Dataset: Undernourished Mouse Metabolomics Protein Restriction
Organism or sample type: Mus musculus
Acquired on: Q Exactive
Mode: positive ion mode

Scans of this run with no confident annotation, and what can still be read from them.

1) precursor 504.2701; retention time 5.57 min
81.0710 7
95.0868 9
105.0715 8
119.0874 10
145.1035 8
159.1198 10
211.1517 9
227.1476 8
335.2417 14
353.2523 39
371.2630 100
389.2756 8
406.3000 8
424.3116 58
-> Neutral losses: SO3 to 424.3116.

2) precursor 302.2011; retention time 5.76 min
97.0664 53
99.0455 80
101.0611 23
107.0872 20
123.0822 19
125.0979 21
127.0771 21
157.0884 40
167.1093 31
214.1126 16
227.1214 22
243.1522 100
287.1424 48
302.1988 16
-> No annotation.

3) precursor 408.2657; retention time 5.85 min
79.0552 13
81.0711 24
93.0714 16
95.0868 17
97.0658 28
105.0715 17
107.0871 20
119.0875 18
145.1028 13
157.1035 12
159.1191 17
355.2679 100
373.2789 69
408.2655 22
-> By mass alone: 97.0658 C6H9O+, 79.0552 C6H7+.

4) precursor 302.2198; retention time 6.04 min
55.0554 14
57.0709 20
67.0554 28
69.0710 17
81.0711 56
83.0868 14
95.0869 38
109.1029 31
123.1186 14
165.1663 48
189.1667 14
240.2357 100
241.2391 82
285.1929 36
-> Neutral losses: NH3 to 285.1929. By mass alone: 57.0709 C4H9+.

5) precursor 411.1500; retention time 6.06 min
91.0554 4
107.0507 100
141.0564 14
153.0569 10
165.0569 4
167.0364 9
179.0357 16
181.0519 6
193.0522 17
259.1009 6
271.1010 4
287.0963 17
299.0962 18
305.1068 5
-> Formula candidates: C21H23N4O3S+ 0.12.

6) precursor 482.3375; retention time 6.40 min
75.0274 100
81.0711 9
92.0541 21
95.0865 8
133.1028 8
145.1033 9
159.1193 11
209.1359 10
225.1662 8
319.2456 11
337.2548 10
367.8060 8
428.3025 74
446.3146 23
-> Neutral losses: 2 H2O to 446.3146. By mass alone: 95.0865 C7H11+.

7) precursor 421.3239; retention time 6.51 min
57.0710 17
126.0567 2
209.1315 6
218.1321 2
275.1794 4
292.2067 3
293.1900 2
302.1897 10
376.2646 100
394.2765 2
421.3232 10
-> Neutral losses: C2H7N to 376.2646. Formula candidates: C28H41N2O+ 0.11.

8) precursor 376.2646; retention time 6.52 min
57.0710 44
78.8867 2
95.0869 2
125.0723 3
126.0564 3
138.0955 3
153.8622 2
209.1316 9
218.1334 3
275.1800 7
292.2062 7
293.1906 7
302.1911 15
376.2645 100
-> Formula candidates: C26H34NO+ 0.88. The first would be C26H33NO as [M+H]+. If C26H34NO+: main product ions: 302.1911 C22H24N+, 293.1906 C21H25O+, 292.2062 C21H26N+, 275.1800 C21H23+, 209.1316 C16H17+, 57.0710 C4H9+.

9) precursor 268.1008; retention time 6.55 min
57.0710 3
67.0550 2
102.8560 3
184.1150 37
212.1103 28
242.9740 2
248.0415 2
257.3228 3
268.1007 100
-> Formula candidates: C13H18NO3S+ 0.63. The first would be C13H17NO3S as [M+H]+. If C13H18NO3S+: fragment formulas: 212.1103 C11H18NOS+, 184.1150 C10H18NS+, 67.0550 C5H7+.

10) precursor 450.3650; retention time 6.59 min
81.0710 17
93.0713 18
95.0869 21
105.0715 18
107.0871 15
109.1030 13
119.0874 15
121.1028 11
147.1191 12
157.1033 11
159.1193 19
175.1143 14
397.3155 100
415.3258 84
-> Neutral losses: H2O + NH3 to 415.3258.

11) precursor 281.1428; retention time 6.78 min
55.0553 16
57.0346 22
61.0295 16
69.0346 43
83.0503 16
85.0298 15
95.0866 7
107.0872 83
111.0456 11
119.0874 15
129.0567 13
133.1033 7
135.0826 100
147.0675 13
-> By mass alone: 69.0346 C4H5O+.

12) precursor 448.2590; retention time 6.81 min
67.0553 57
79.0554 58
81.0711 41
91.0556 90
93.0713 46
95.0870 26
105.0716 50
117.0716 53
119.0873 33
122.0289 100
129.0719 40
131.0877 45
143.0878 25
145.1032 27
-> No annotation.

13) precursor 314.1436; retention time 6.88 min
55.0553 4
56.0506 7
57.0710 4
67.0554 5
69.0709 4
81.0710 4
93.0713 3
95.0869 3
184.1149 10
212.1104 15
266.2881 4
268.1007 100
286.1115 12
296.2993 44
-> Neutral losses: C2H4 to 286.1115, C2H6O to 268.1007.

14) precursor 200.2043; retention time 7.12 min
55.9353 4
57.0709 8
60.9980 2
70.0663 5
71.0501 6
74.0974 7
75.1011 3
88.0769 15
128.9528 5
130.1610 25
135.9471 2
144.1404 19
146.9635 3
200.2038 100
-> Neutral losses: C4H8 to 144.1404.

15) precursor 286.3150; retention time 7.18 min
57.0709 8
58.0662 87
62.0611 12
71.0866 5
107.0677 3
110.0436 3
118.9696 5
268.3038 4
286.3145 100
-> By mass alone: 71.0866 C5H11+, 62.0611 C2H8NO+, 57.0709 C4H9+.

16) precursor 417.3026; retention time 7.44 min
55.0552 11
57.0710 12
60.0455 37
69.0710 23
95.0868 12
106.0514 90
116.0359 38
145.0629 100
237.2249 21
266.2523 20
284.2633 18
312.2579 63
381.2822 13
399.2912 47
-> Neutral losses: H2O to 399.2912, 2 H2O to 381.2822. By mass alone: 55.0552 C4H7+.

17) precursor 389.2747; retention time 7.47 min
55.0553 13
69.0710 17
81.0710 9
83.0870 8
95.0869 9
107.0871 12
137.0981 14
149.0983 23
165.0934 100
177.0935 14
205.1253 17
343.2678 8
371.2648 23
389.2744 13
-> Neutral losses: H2O to 371.2648. By mass alone: 69.0710 C5H9+.

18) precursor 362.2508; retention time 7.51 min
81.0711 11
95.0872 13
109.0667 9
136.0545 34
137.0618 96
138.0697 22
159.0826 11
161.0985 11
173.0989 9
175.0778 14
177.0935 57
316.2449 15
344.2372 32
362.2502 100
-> Neutral losses: CH2O2 to 316.2449.

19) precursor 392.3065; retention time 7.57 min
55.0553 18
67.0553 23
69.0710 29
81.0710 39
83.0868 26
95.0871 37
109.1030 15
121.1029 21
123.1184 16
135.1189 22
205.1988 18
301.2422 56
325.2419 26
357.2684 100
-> Neutral losses: H2O + NH3 to 357.2684, C3H9NO2 to 301.2422. By mass alone: 81.0710 C6H9+, 67.0553 C5H7+.

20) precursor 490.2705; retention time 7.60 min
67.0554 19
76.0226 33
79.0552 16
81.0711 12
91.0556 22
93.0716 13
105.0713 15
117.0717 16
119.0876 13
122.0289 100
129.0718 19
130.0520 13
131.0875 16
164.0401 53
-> By mass alone: 79.0552 C6H7+.

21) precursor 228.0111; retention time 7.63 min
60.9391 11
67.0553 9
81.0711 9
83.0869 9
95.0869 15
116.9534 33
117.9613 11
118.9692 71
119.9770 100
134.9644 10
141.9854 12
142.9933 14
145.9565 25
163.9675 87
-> Likely inorganic or metal-containing ion. Estimated probability 0.80.

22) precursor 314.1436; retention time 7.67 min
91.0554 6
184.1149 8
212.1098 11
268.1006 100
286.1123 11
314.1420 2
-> Neutral losses: C2H4 to 286.1123, C2H6O to 268.1006. Formula candidates: C15H24NO4S+ 0.15.

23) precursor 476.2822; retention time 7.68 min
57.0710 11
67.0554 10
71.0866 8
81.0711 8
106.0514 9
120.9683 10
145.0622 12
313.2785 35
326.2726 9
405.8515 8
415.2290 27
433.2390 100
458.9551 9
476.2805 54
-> By mass alone: 71.0866 C5H11+, 57.0710 C4H9+.

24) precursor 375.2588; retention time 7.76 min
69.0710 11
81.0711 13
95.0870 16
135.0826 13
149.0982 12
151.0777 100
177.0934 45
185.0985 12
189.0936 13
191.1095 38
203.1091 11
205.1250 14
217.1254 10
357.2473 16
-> Neutral losses: H2O to 357.2473. By mass alone: 69.0710 C5H9+.

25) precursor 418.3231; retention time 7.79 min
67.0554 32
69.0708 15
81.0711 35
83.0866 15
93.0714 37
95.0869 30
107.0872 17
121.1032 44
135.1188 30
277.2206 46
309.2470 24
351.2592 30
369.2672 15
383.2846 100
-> Neutral losses: H2O + NH3 to 383.2846. By mass alone: 83.0866 C6H11+, 69.0708 C5H9+.

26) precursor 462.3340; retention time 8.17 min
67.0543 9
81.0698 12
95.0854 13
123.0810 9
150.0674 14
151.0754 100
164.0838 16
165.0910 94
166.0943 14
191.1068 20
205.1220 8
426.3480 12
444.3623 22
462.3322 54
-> By mass alone: 123.0810 C8H11O+, 95.0854 C7H11+, 81.0698 C6H9+, 67.0543 C5H7+. Formula candidates: C26H44N3O4+ 0.11; C24H49NO5P+ 0.10.

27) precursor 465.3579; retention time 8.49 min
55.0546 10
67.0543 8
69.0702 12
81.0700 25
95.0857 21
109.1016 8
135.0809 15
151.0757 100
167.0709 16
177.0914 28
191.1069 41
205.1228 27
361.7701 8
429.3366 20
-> Likely formula C28H48O5 ([M+H]+, ion C28H49O5+). Estimated probability 0.88.
Fragment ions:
  55.0546 C4H7+
  67.0543 C5H7+
  69.0702 C5H9+
  81.0700 C6H9+
  95.0857 C7H11+
  109.1016 C8H13+
  135.0809 C9H11O+
  151.0757 C9H11O2+
  167.0709 C9H11O3+
  177.0914 C11H13O2+
  191.1069 C12H15O2+
  205.1228 C13H17O2+
  429.3366 C28H45O3+ (2 H2O lost)
Candidates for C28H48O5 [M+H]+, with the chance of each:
  Cc1c(O)cc2c(c1C)OC(C)(CCCC(C)CCCC(C)(O)CCC(O)C(C)(C)O)CC2 (in silico) 0.13
  Cc1cc(O)c(C)c(CCC(C)(O)CCCC(C)CCCC(C)CCCC(C)C(=O)O)c1O (in silico) 0.03
  none of these 0.84

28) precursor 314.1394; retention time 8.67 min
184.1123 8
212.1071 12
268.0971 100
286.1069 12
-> Tentatively Coumarin 314, CCOC(=O)c1cc2cc3c4c(c2oc1=O)CCCN4CCC3 (C18H19NO4, [M+H]+). Class: Coumarins and derivatives. Estimated probability 0.52.
Fragment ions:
  184.1123 C13H14N+
  212.1071 C14H14NO+
  268.0971 C16H14NO3+ (C2H6O lost)
  286.1069 C16H16NO4+ (C2H4 lost)
Candidates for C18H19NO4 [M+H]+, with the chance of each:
  Coumarin 314, CCOC(=O)c1cc2cc3c4c(c2oc1=O)CCCN4CCC3 0.52
  none of these 0.48

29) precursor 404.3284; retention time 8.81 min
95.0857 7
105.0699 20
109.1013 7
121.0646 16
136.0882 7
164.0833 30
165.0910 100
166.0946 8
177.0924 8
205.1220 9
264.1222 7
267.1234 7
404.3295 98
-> By mass alone: 109.1013 C8H13+, 105.0699 C8H9+, 95.0857 C7H11+. Formula candidates: C24H42N3O2+ 0.48; C22H47NO3P+ 0.08.
